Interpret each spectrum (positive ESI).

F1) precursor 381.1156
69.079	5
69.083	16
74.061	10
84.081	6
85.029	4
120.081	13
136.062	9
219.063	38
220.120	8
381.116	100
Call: Precursor loses C6H10O5 to 219.063. By mass alone: 136.062 C5H6N5+, 120.081 C8H10N+, 85.029 C4H5O2+, 84.081 C5H10N+, 74.061 C3H8NO+. Commonly read as 136.062 (protonated adenine), 120.081 (phenylalanine immonium), 84.081 (lysine or pipecolate immonium), though other structures fit. No confident formula. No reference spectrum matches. Collision energy 27.5.

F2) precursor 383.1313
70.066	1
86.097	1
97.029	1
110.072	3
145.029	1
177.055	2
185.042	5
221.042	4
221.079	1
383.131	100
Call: Precursor loses C6H10O5 to 221.079. By mass alone: 110.072 C5H8N3+, 97.029 C5H5O2+, 86.097 C5H12N+. Commonly read as 110.072 (histidine immonium), 86.097 (leucine or isoleucine immonium), though other structures fit. Tentative formulas, best first: C14H19N6O7+, score 0.35. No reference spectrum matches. Collision energy 27.5.

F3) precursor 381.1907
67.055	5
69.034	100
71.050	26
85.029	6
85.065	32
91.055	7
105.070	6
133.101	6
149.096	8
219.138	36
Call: Ion C20H29O7+, likely [M+H]+ of C20H28O7; structure open. Estimated probability 0.82. Collision energy 27.5.
Fragment ions: 67.055: C5H7+; 69.034: C4H5O+; 71.050: C4H7O+; 85.029: C4H5O2+; 85.065: C5H9O+; 91.055: C7H7+; 105.070: C8H9+; 133.101: C10H13+; 149.096: C10H13O+; 219.138: C14H19O2+

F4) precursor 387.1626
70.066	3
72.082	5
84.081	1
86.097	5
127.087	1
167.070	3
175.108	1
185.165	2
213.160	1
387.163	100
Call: By mass alone: 127.087 C6H11N2O+, 86.097 C5H12N+, 84.081 C5H10N+. Commonly read as 86.097 (leucine or isoleucine immonium), though other structures fit. No confident formula. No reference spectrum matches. Collision energy 27.5.

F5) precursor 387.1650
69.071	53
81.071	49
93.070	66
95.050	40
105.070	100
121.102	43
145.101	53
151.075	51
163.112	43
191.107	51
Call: By mass alone: 163.112 C11H15O+, 145.101 C11H13+, 121.102 C9H13+, 105.070 C8H9+, 95.050 C6H7O+, 93.070 C7H9+. No confident formula. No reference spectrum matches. Collision energy 27.5.

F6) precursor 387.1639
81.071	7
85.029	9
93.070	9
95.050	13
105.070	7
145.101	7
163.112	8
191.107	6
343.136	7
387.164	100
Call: By mass alone: 163.112 C11H15O+, 145.101 C11H13+, 105.070 C8H9+, 95.050 C6H7O+, 93.070 C7H9+, 85.029 C4H5O2+, 81.071 C6H9+. No confident formula. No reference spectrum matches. Collision energy 27.5.

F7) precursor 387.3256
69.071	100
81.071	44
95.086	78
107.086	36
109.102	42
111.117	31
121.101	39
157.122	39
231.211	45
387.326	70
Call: Tentative composition C26H43O2+. Estimated probability 0.78. Collision energy 27.5.
Fragment ions: 69.071: C5H9+; 81.071: C6H9+; 95.086: C7H11+; 107.086: C8H11+; 109.102: C8H13+; 111.117: C8H15+; 121.101: C9H13+; 157.122: C9H17O2+; 231.211: C17H27+; 387.326: C26H43O2+ precursor

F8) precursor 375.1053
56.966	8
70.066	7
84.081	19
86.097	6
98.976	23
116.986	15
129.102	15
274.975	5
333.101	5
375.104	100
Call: By mass alone: 129.102 C6H13N2O+, 86.097 C5H12N+, 84.081 C5H10N+. Commonly read as 86.097 (leucine or isoleucine immonium), 84.081 (lysine or pipecolate immonium), though other structures fit. No confident formula. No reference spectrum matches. Collision energy 27.5.

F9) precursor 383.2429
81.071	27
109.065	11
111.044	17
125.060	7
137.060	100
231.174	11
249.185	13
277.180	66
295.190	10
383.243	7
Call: Ion C21H35O6+, likely [M+H]+ of C21H34O6; structure open. Estimated probability 0.81. Collision energy 27.5.
Fragment ions: 81.071: C6H9+; 109.065: C7H9O+; 111.044: C6H7O2+; 125.060: C7H9O2+; 137.060: C8H9O2+; 231.174: C16H23O+; 249.185: C16H25O2+; 277.180: C17H25O3+; 295.190: C17H27O4+ (C4H8O2 lost); 383.243: C21H35O6+ precursor

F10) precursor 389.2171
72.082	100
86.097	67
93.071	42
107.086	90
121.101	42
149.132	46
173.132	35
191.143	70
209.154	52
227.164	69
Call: Precursor loses C6H10O5 to 227.164, C6H12O6 to 209.154. By mass alone: 149.132 C11H17+, 121.101 C9H13+, 107.086 C8H11+, 93.071 C7H9+, 86.097 C5H12N+. Commonly read as 86.097 (leucine or isoleucine immonium), though other structures fit. No confident formula. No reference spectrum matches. Collision energy 27.5.

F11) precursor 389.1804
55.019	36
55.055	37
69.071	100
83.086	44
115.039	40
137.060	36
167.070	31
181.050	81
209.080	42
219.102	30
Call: Tentative composition C18H29O9+. Estimated probability 0.57. Collision energy 27.5.
Fragment ions: 55.019: C3H3O+; 55.055: C4H7+; 69.071: C5H9+; 83.086: C6H11+; 115.039: C5H7O3+; 137.060: C8H9O2+; 167.070: C9H11O3+; 181.050: C9H9O4+

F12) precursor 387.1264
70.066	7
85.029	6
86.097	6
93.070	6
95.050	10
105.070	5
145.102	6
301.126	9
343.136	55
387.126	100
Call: Precursor loses CO2 to 343.136, C3H2O3 to 301.126. By mass alone: 145.102 C11H13+, 105.070 C8H9+, 95.050 C6H7O+, 93.070 C7H9+, 85.029 C4H5O2+. No confident formula. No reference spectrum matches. Collision energy 27.5.

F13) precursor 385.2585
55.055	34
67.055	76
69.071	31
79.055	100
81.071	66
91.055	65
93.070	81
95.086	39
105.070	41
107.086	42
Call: Tentative composition C21H37O6+. Estimated probability 0.83. Collision energy 27.5.
Fragment ions: 55.055: C4H7+; 67.055: C5H7+; 69.071: C5H9+; 79.055: C6H7+; 81.071: C6H9+; 91.055: C7H7+; 93.070: C7H9+; 95.086: C7H11+; 105.070: C8H9+; 107.086: C8H11+

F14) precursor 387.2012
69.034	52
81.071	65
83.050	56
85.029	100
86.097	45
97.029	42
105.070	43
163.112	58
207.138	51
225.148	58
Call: Precursor loses C6H10O5 to 225.148, C6H12O6 to 207.138. By mass alone: 163.112 C11H15O+, 105.070 C8H9+, 97.029 C5H5O2+, 86.097 C5H12N+, 85.029 C4H5O2+, 83.050 C5H7O+, 81.071 C6H9+. Commonly read as 86.097 (leucine or isoleucine immonium), though other structures fit. No confident formula. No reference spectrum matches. Collision energy 27.5.

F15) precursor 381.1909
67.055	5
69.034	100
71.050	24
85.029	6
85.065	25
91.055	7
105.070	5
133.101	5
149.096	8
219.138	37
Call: Ion C20H29O7+, likely [M+H]+ of C20H28O7; structure open. Estimated probability 0.82. Collision energy 27.5.
Fragment ions: 67.055: C5H7+; 69.034: C4H5O+; 71.050: C4H7O+; 85.029: C4H5O2+; 85.065: C5H9O+; 91.055: C7H7+; 105.070: C8H9+; 133.101: C10H13+; 149.096: C10H13O+; 219.138: C14H19O2+

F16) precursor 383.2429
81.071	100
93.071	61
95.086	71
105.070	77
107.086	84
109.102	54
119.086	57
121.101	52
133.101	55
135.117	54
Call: Ion C21H35O6+, likely [M+H]+ of C21H34O6; structure open. Likely class: Prenol lipids. Estimated probability 0.76. Collision energy 27.5.
Fragment ions: 81.071: C6H9+; 93.071: C7H9+; 95.086: C7H11+; 105.070: C8H9+; 107.086: C8H11+; 109.102: C8H13+; 119.086: C9H11+; 121.101: C9H13+; 133.101: C10H13+; 135.117: C10H15+

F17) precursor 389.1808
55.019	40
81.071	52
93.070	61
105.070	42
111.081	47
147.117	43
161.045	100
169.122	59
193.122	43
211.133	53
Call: Ion C18H29O9+, likely [M+H]+ of C18H28O9; structure open. Estimated probability 0.82. Collision energy 27.5.
Fragment ions: 55.019: C3H3O+; 81.071: C6H9+; 93.070: C7H9+; 105.070: C8H9+; 111.081: C7H11O+; 147.117: C11H15+; 161.045: C6H9O5+; 169.122: C10H17O2+; 193.122: C12H17O2+; 211.133: C12H19O3+

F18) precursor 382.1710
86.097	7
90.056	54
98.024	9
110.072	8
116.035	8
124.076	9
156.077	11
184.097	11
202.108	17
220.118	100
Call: [M+H]+ of C15H27NO10; a weak lead is CC(C)(COC1OC(CO)C(O)C(O)C1O)C(O)C(=O)NCCC(=O)O or something close to it. Likely class: Fatty Acyls. Estimated probability 0.66. Collision energy 27.5.
Candidates for C15H27NO10 [M+H]+, with the chance of each: CC(C)(COC1OC(CO)C(O)C(O)C1O)C(O)C(=O)NCCC(=O)O, p=0.22; other, p=0.78
Fragment ions: 86.097: C5H12N+; 90.056: C3H8NO2+; 98.024: C4H4NO2+; 116.035: C4H6NO3+; 124.076: C7H10NO+; 184.097: C9H14NO3+; 202.108: C9H16NO4+; 220.118: C9H18NO5+

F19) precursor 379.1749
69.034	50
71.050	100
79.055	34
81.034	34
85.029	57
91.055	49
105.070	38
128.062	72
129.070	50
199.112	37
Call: Ion C20H27O7+, likely [M+H]+ of C20H26O7; structure open. Estimated probability 0.84. Collision energy 27.5.
Candidates for C20H26O7 [M+H]+, with the chance of each: CC#CC#CC#CC=CCC(CCCO)OC1OC(CO)C(O)C(O)C1O, p=0.21; CC#CC#CC#CC=CCCC(CCO)OC1OC(CO)C(O)C(O)C1O, p=0.09; CC#CC#CC#CC=CCCCC(CO)OC1OC(CO)C(O)C(O)C1O, p=0.08; CC#CC#CC#CC=CCC(O)CCCOC1OC(CO)C(O)C(O)C1O, p=0.07; CC#CC#CC#CC=CCCCCC(O)OC1OC(CO)C(O)C(O)C1O, p=0.04; other, p=0.51
Fragment ions: 69.034: C4H5O+; 71.050: C4H7O+; 79.055: C6H7+; 81.034: C5H5O+; 85.029: C4H5O2+; 91.055: C7H7+; 105.070: C8H9+; 128.062: C10H8+•; 129.070: C10H9+; 199.112: C14H15O+

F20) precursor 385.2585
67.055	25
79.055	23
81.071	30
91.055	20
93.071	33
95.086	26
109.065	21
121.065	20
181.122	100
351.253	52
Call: Ion C21H37O6+, likely [M+H]+ of C21H36O6; structure open. Estimated probability 0.80. Collision energy 27.5.
Fragment ions: 67.055: C5H7+; 79.055: C6H7+; 81.071: C6H9+; 91.055: C7H7+; 93.071: C7H9+; 95.086: C7H11+; 109.065: C7H9O+; 121.065: C8H9O+; 181.122: C11H17O2+

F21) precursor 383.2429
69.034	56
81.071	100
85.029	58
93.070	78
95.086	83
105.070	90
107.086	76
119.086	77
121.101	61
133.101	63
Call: Ion C21H35O6+, likely [M+H]+ of C21H34O6; structure open. Likely class: Prenol lipids. Estimated probability 0.76. Collision energy 27.5.
Fragment ions: 69.034: C4H5O+; 81.071: C6H9+; 85.029: C4H5O2+; 93.070: C7H9+; 95.086: C7H11+; 105.070: C8H9+; 107.086: C8H11+; 119.086: C9H11+; 121.101: C9H13+; 133.101: C10H13+

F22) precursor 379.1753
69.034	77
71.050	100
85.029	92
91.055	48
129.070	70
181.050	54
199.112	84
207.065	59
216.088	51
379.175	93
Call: Precursor loses C6H12O6 to 199.112. By mass alone: 129.070 C10H9+, 91.055 C7H7+, 85.029 C4H5O2+. Commonly read as 91.055 (benzyl or tropylium), though other structures fit. No confident formula. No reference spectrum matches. Collision energy 27.5.

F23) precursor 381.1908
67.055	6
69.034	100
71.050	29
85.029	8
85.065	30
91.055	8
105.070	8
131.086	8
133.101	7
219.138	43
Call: Ion C20H29O7+, likely [M+H]+ of C20H28O7; structure open. Estimated probability 0.82. Collision energy 27.5.
Fragment ions: 67.055: C5H7+; 69.034: C4H5O+; 71.050: C4H7O+; 85.029: C4H5O2+; 85.065: C5H9O+; 91.055: C7H7+; 105.070: C8H9+; 131.086: C10H11+; 133.101: C10H13+; 219.138: C14H19O2+

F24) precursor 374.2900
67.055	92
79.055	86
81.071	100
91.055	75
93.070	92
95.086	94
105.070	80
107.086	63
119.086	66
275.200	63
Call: Ion C20H40NO5+, likely [M+NH4]+ of C20H36O5; structure open. Estimated probability 0.81. Collision energy 27.5.
Fragment ions: 67.055: C5H7+; 79.055: C6H7+; 81.071: C6H9+; 91.055: C7H7+; 93.070: C7H9+; 95.086: C7H11+; 105.070: C8H9+; 107.086: C8H11+; 119.086: C9H11+; 275.200: C18H27O2+ (C2H13NO3 lost)

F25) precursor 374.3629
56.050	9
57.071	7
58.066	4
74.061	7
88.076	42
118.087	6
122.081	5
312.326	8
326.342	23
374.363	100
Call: [M+H]+ of C22H47NO3; a weak lead is N,N-bis(2-hydroxyethyl)octadecan-1-amine oxide, CCCCCCCCCCCCCCCCCC[N+]([O-])(CCO)CCO or something close to it. Likely class: Organonitrogen compounds. Estimated probability 0.58. Collision energy 27.5.
Candidates for C22H47NO3 [M+H]+, with the chance of each: N,N-bis(2-hydroxyethyl)octadecan-1-amine oxide, CCCCCCCCCCCCCCCCCC[N+]([O-])(CCO)CCO, p=0.58; other, p=0.42
Fragment ions: 56.050: C3H6N+; 57.071: C4H9+; 58.066: C3H8N+; 74.061: C3H8NO+; 88.076: C4H10NO+; 118.087: C5H12NO2+; 122.081: C4H12NO3+; 312.326: C20H42NO+ (C2H6O2 lost); 326.342: C21H44NO+ (CH4O2 lost); 374.363: C22H48NO3+ precursor

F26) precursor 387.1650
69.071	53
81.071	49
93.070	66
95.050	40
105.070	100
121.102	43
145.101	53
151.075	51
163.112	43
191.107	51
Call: By mass alone: 163.112 C11H15O+, 145.101 C11H13+, 121.102 C9H13+, 105.070 C8H9+, 95.050 C6H7O+, 93.070 C7H9+. No confident formula. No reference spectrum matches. Collision energy 27.5.

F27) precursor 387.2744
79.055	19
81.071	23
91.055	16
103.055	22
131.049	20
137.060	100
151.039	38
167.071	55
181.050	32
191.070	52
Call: By mass alone: 103.055 C8H7+, 91.055 C7H7+, 79.055 C6H7+. Commonly read as 91.055 (benzyl or tropylium), though other structures fit. No confident formula. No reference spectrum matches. Collision energy 27.5.

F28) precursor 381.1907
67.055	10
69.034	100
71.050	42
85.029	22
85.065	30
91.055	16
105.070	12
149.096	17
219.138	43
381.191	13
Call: Ion C20H29O7+, likely [M+H]+ of C20H28O7; structure open. Estimated probability 0.82. Collision energy 27.5.
Fragment ions: 67.055: C5H7+; 69.034: C4H5O+; 71.050: C4H7O+; 85.029: C4H5O2+; 85.065: C5H9O+; 91.055: C7H7+; 105.070: C8H9+; 149.096: C10H13O+; 219.138: C14H19O2+; 381.191: C20H29O7+ precursor

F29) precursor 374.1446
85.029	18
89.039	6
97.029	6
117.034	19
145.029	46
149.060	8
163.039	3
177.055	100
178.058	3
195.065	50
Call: [M+NH4]+ of C16H20O9; a weak lead is COc1cc(C=CC(=O)O)ccc1OC1OC(CO)C(O)C(O)C1O or something close to it. Likely class: Organooxygen compounds. Estimated probability 0.61. Collision energy 27.5.
Candidates for C16H20O9 [M+NH4]+, with the chance of each: COc1cc(C=CC(=O)O)ccc1OC1OC(CO)C(O)C(O)C1O, p=0.61; Feruloyl Hexoside, COc1cc(C=CC(=O)OC2OC(CO)C(O)C(O)C2O)ccc1O, p=0.12; other, p=0.27
Fragment ions: 85.029: C4H5O2+; 89.039: C7H5+; 97.029: C5H5O2+; 117.034: C8H5O+; 145.029: C9H5O2+; 149.060: C9H9O2+; 177.055: C10H9O3+; 195.065: C10H11O4+

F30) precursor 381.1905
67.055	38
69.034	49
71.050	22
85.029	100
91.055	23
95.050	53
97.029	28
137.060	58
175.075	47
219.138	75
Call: Ion C20H29O7+, likely [M+H]+ of C20H28O7; structure open. Estimated probability 0.80. Collision energy 27.5.
Fragment ions: 67.055: C5H7+; 69.034: C4H5O+; 71.050: C4H7O+; 85.029: C4H5O2+; 91.055: C7H7+; 95.050: C6H7O+; 97.029: C5H5O2+; 137.060: C8H9O2+; 175.075: C11H11O2+; 219.138: C14H19O2+

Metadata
Source given for the study: Platycodon grandiflorus
MS platform: Q Exactive
Project: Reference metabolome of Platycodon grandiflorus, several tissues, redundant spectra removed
